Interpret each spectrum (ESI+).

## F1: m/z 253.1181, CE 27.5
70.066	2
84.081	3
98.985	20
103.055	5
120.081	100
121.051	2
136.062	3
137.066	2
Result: Tentative composition C12H17N2O4+. (p = 0.53).
Annotated peaks: 103.055 C8H7+; 120.081 C8H10N+
Possible structures for C12H16N2O4 [M+H]+ (probability): 0.13 H-Phe-Ser-OH, NC(Cc1ccccc1)C(=O)NC(CO)C(=O)O; 0.87 not listed

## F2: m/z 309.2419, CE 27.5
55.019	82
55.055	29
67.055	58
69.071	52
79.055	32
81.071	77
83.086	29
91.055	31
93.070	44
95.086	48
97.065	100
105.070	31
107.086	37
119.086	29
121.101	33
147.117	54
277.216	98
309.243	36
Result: Tentatively the lipid FA 18:3;O methyl ester (C19H32O3, [M+H]+). (p = 0.51).
Annotated peaks: 55.019 C3H3O+; 55.055 C4H7+; 67.055 C5H7+; 69.071 C5H9+; 79.055 C6H7+; 81.071 C6H9+; 83.086 C6H11+; 91.055 C7H7+; 93.070 C7H9+; 95.086 C7H11+; 97.065 C6H9O+; 105.070 C8H9+; 107.086 C8H11+; 119.086 C9H11+; 121.101 C9H13+; 147.117 C11H15+; 277.216 C18H29O2+; 309.243 C19H33O3+ (precursor)

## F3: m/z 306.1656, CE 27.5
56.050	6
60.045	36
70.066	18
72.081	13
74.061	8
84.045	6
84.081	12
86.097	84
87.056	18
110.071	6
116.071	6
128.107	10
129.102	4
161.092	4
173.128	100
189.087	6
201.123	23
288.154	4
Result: Ion C12H24N3O6+, likely [M+H]+ of C12H23N3O6; structure open. Class: Polypeptides. (p = 0.97).
Annotated peaks: 56.050 C3H6N+; 60.045 C2H6NO+; 70.066 C4H8N+; 72.081 C4H10N+; 74.061 C3H8NO+; 84.045 C4H6NO+; 84.081 C5H10N+; 86.097 C5H12N+; 87.056 C3H7N2O+; 110.071 C5H8N3+; 116.071 C5H10NO2+; 128.107 C7H14NO+; 129.102 C6H13N2O+; 161.092 C6H13N2O3+; 173.128 C8H17N2O2+; 189.087 C7H13N2O4+; 201.123 C9H17N2O3+
Possible structures for C12H23N3O6 [M+H]+ (probability): 0.16 Ser-Leu-Ser, CC(C)CC(NC(=O)C(N)CO)C(=O)NC(CO)C(=O)O; 0.04 Ser-Ile-Ser, CCC(C)C(NC(=O)C(N)CO)C(=O)NC(CO)C(=O)O; 0.80 not listed

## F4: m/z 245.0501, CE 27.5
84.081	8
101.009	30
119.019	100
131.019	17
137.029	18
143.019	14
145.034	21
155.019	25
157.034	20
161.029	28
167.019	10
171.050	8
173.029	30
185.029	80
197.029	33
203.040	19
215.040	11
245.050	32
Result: Mass differences fit CH2O to 215.040, C2H2O to 203.040, C2H4O2 to 185.029.

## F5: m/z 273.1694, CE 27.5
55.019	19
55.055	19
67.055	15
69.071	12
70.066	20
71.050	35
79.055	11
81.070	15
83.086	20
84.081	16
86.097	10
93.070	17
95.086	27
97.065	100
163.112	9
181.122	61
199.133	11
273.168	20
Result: Low-mass fragments fit 97.065 C6H9O+, 95.086 C7H11+, 93.070 C7H9+, 86.097 C5H12N+, 84.081 C5H10N+, 83.086 C6H11+, 81.070 C6H9+, 79.055 C6H7+.

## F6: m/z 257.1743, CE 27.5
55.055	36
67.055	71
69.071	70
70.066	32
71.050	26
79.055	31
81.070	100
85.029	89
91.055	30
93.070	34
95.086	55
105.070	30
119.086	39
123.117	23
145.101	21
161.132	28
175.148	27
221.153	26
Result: Mass differences fit 2 H2O to 221.153. Low-mass fragments fit 123.117 C9H15+, 95.086 C7H11+, 93.070 C7H9+, 85.029 C4H5O2+, 81.070 C6H9+, 79.055 C6H7+, 71.050 C4H7O+, 67.055 C5H7+.

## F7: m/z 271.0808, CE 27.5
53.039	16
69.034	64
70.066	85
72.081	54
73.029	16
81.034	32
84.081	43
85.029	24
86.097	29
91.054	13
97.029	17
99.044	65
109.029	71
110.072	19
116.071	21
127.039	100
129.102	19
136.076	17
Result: Mass differences fit C6H10O5 to 109.029. Low-mass fragments fit 136.076 C8H10NO+, 127.039 C6H7O3+, 116.071 C5H10NO2+, 110.072 C5H8N3+, 109.029 C6H5O2+, 99.044 C5H7O2+, 97.029 C5H5O2+, 91.054 C7H7+, 85.029 C4H5O2+, 84.081 C5H10N+, 81.034 C5H5O+.

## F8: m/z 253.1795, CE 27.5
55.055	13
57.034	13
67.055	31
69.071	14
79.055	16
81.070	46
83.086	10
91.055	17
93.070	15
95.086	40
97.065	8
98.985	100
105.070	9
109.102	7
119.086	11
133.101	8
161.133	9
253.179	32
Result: The ion is C15H25O3+. (p = 1.00).
Annotated peaks: 55.055 C4H7+; 57.034 C3H5O+; 67.055 C5H7+; 69.071 C5H9+; 79.055 C6H7+; 81.070 C6H9+; 83.086 C6H11+; 91.055 C7H7+; 93.070 C7H9+; 95.086 C7H11+; 97.065 C6H9O+; 105.070 C8H9+; 109.102 C8H13+; 119.086 C9H11+; 133.101 C10H13+; 161.133 C12H17+; 253.179 C15H25O3+ (precursor)

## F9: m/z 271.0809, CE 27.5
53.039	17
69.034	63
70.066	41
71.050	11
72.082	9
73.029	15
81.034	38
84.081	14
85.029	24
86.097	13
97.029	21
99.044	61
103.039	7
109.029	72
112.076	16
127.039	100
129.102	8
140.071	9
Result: Mass differences fit C6H10O5 to 109.029. Low-mass fragments fit 140.071 C7H10NO2+, 127.039 C6H7O3+, 112.076 C6H10NO+, 109.029 C6H5O2+, 103.039 C4H7O3+, 99.044 C5H7O2+, 97.029 C5H5O2+, 85.029 C4H5O2+, 84.081 C5H10N+, 81.034 C5H5O+, 73.029 C3H5O2+.

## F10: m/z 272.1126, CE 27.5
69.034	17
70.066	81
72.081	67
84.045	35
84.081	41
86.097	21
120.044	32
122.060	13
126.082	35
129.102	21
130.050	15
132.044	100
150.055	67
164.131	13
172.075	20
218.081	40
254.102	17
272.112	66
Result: Tentative composition C12H18NO6+. The call may need more than this one scan. (p = 0.76).
Annotated peaks: 69.034 C4H5O+; 70.066 C4H8N+; 72.081 C4H10N+; 84.045 C4H6NO+; 84.081 C5H10N+; 86.097 C5H12N+; 120.044 C7H6NO+; 122.060 C7H8NO+; 130.050 C5H8NO3+; 132.044 C8H6NO+; 150.055 C8H8NO2+; 172.075 C11H10NO+; 218.081 C12H12NO3+; 254.102 C12H16NO5+; 272.112 C12H18NO6+ (precursor)

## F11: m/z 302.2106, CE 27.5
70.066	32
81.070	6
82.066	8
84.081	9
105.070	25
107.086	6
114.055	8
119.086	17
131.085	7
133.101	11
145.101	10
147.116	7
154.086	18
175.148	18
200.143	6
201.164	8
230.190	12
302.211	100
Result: Tentative composition C19H28NO2+. (p = 0.69).
Annotated peaks: 70.066 C4H8N+; 81.070 C6H9+; 82.066 C5H8N+; 84.081 C5H10N+; 105.070 C8H9+; 107.086 C8H11+; 114.055 C5H8NO2+; 119.086 C9H11+; 131.085 C10H11+; 133.101 C10H13+; 145.101 C11H13+; 147.116 C11H15+; 154.086 C8H12NO2+; 175.148 C13H19+; 200.143 C14H18N+; 201.164 C15H21+; 230.190 C16H24N+; 302.211 C19H28NO2+ (precursor)

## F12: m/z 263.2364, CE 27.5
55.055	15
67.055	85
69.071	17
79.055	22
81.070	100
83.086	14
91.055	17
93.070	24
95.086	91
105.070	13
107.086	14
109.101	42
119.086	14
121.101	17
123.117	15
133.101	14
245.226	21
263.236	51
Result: The ion is C18H31O+. (p = 1.00).
Annotated peaks: 55.055 C4H7+; 67.055 C5H7+; 69.071 C5H9+; 79.055 C6H7+; 81.070 C6H9+; 83.086 C6H11+; 91.055 C7H7+; 93.070 C7H9+; 95.086 C7H11+; 105.070 C8H9+; 107.086 C8H11+; 109.101 C8H13+; 119.086 C9H11+; 121.101 C9H13+; 123.117 C9H15+; 133.101 C10H13+; 245.226 C18H29+; 263.236 C18H31O+ (precursor)

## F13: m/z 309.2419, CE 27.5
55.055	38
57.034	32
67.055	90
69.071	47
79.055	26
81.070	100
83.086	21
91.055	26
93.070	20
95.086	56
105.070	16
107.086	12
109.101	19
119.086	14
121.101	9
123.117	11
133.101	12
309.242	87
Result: Tentatively the lipid MG 16:2 (C19H34O4, [M+H-H2O]+). (p = 0.58).
Annotated peaks: 55.055 C4H7+; 57.034 C3H5O+; 67.055 C5H7+; 69.071 C5H9+; 79.055 C6H7+; 81.070 C6H9+; 83.086 C6H11+; 91.055 C7H7+; 93.070 C7H9+; 95.086 C7H11+; 105.070 C8H9+; 107.086 C8H11+; 109.101 C8H13+; 119.086 C9H11+; 121.101 C9H13+; 123.117 C9H15+; 133.101 C10H13+; 309.242 C19H33O3+ (precursor)

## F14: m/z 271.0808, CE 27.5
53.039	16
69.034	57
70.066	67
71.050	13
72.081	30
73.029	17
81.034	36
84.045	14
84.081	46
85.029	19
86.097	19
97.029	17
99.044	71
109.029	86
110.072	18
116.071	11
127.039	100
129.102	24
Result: Mass differences fit C6H10O5 to 109.029. Low-mass fragments fit 127.039 C6H7O3+, 116.071 C5H10NO2+, 110.072 C5H8N3+, 109.029 C6H5O2+, 99.044 C5H7O2+, 97.029 C5H5O2+, 85.029 C4H5O2+, 84.081 C5H10N+, 84.045 C4H6NO+, 81.034 C5H5O+, 73.029 C3H5O2+, 71.050 C4H7O+.

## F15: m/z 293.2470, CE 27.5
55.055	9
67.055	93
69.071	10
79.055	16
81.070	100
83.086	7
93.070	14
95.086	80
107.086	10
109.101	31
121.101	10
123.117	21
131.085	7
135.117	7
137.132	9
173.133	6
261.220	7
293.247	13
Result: Tentatively the lipid FA 18:3 methyl ester (C19H32O2, [M+H]+). (p = 0.59).
Annotated peaks: 55.055 C4H7+; 67.055 C5H7+; 69.071 C5H9+; 79.055 C6H7+; 81.070 C6H9+; 83.086 C6H11+; 93.070 C7H9+; 95.086 C7H11+; 107.086 C8H11+; 109.101 C8H13+; 121.101 C9H13+; 123.117 C9H15+; 131.085 C10H11+; 135.117 C10H15+; 137.132 C10H17+; 293.247 C19H33O2+ (precursor)

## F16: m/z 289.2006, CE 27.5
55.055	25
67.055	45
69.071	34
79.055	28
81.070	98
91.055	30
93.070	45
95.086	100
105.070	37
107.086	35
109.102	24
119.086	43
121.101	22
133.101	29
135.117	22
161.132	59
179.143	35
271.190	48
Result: Ion C15H29O5+, likely [M+H]+ of C15H28O5; structure open. (p = 0.82).
Annotated peaks: 55.055 C4H7+; 67.055 C5H7+; 69.071 C5H9+; 79.055 C6H7+; 81.070 C6H9+; 91.055 C7H7+; 93.070 C7H9+; 95.086 C7H11+; 105.070 C8H9+; 107.086 C8H11+; 109.102 C8H13+; 119.086 C9H11+; 121.101 C9H13+; 133.101 C10H13+; 135.117 C10H15+; 161.132 C12H17+; 179.143 C12H19O+; 271.190 C15H27O4+

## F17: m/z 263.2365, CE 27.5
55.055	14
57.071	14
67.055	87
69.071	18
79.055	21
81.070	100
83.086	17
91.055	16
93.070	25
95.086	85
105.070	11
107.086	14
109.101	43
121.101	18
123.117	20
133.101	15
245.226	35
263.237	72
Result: The ion is C18H31O+. Class: Fatty Acyls. (p = 1.00).
Annotated peaks: 55.055 C4H7+; 57.071 C4H9+; 67.055 C5H7+; 69.071 C5H9+; 79.055 C6H7+; 81.070 C6H9+; 83.086 C6H11+; 91.055 C7H7+; 93.070 C7H9+; 95.086 C7H11+; 105.070 C8H9+; 107.086 C8H11+; 109.101 C8H13+; 121.101 C9H13+; 123.117 C9H15+; 133.101 C10H13+; 245.226 C18H29+; 263.237 C18H31O+ (precursor)

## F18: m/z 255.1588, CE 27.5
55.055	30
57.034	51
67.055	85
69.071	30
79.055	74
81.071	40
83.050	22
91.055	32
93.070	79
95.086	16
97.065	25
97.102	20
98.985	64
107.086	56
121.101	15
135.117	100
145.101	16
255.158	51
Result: Ion C14H23O4+, likely [M+H]+ of C14H22O4; structure open. (p = 0.72).
Annotated peaks: 55.055 C4H7+; 57.034 C3H5O+; 67.055 C5H7+; 69.071 C5H9+; 79.055 C6H7+; 81.071 C6H9+; 83.050 C5H7O+; 91.055 C7H7+; 93.070 C7H9+; 95.086 C7H11+; 97.065 C6H9O+; 97.102 C7H13+; 107.086 C8H11+; 121.101 C9H13+; 135.117 C10H15+; 145.101 C11H13+; 255.158 C14H23O4+ (precursor)

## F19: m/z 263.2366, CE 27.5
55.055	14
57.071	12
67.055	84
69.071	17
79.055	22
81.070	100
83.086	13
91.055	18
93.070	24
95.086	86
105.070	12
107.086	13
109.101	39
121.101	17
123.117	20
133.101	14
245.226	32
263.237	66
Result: The ion is C18H31O+. (p = 1.00).
Annotated peaks: 55.055 C4H7+; 57.071 C4H9+; 67.055 C5H7+; 69.071 C5H9+; 79.055 C6H7+; 81.070 C6H9+; 83.086 C6H11+; 91.055 C7H7+; 93.070 C7H9+; 95.086 C7H11+; 105.070 C8H9+; 107.086 C8H11+; 109.101 C8H13+; 121.101 C9H13+; 123.117 C9H15+; 133.101 C10H13+; 245.226 C18H29+; 263.237 C18H31O+ (precursor)

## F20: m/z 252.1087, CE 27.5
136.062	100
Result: Tentatively Deoxyadenosine, Nc1ncnc2c1ncn2C1CC(O)C(CO)O1 (C10H13N5O3, [M+H]+). (p = 0.56).
Annotated peaks: 136.062 C5H6N5+
Possible structures for C10H13N5O3 [M+H]+ (probability): 0.56 Deoxyadenosine, Nc1ncnc2c1ncn2C1CC(O)C(CO)O1; 0.05 5'-deoxyadenosine, CC1OC(n2cnc3c(N)ncnc32)C(O)C1O; 0.39 not listed

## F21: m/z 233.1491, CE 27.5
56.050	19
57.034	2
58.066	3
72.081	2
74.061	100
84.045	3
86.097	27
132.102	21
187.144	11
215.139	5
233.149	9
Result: Ion C10H21N2O4+, likely [M+H]+ of C10H20N2O4; structure open. (p = 0.99).
Annotated peaks: 56.050 C3H6N+; 74.061 C3H8NO+; 86.097 C5H12N+; 132.102 C6H14NO2+; 187.144 C9H19N2O2+; 215.139 C10H19N2O3+; 233.149 C10H21N2O4+ (precursor)
Possible structures for C10H20N2O4 [M+H]+ (probability): 0.30 Threonylleucine, CC(C)CC(NC(=O)C(N)C(C)O)C(=O)O; 0.10 Thr-Ile, CCC(C)C(NC(=O)C(N)C(C)O)C(=O)O; 0.60 not listed

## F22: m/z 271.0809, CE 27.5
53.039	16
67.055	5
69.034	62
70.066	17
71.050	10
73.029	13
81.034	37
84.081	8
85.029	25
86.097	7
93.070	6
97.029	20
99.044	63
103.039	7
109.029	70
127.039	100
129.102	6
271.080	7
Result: Mass differences fit C6H10O5 to 109.029. Low-mass fragments fit 127.039 C6H7O3+, 109.029 C6H5O2+, 103.039 C4H7O3+, 99.044 C5H7O2+, 97.029 C5H5O2+, 93.070 C7H9+, 85.029 C4H5O2+, 84.081 C5H10N+, 81.034 C5H5O+, 73.029 C3H5O2+, 71.050 C4H7O+.

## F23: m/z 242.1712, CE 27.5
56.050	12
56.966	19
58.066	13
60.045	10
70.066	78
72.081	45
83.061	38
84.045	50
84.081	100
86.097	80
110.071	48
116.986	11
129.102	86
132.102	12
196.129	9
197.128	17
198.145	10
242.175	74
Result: Low-mass fragments fit 132.102 C6H14NO2+, 86.097 C5H12N+.

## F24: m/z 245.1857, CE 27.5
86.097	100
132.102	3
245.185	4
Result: Tentatively Leucylleucine, CC(C)CC(N)C(=O)NC(CC(C)C)C(=O)O or a related isomer (C12H24N2O3, [M+H]+). (p = 0.53).
Annotated peaks: 86.097 C5H12N+; 245.185 C12H25N2O3+ (precursor)
Possible structures for C12H24N2O3 [M+H]+ (probability): 0.53 Leucylleucine, CC(C)CC(N)C(=O)NC(CC(C)C)C(=O)O; 0.07 H-Leu-Ile-OH, CCC(C)C(NC(=O)C(N)CC(C)C)C(=O)O; 0.04 H-Ile-Leu-OH, CCC(C)C(N)C(=O)NC(CC(C)C)C(=O)O; 0.36 not listed

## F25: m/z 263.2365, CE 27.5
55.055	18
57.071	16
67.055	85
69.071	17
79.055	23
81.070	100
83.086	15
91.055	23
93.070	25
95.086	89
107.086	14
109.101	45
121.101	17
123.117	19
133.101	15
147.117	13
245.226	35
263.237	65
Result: The ion is C18H31O+. (p = 1.00).
Annotated peaks: 55.055 C4H7+; 57.071 C4H9+; 67.055 C5H7+; 69.071 C5H9+; 79.055 C6H7+; 81.070 C6H9+; 83.086 C6H11+; 91.055 C7H7+; 93.070 C7H9+; 95.086 C7H11+; 107.086 C8H11+; 109.101 C8H13+; 121.101 C9H13+; 123.117 C9H15+; 133.101 C10H13+; 147.117 C11H15+; 245.226 C18H29+; 263.237 C18H31O+ (precursor)

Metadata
Organism listed for the study: Polygonatum cyrtonema
Acquired on: Q Exactive
Dataset: Reference metabolome of Polygonatum cyrtonema, several tissues, redundant spectra removed
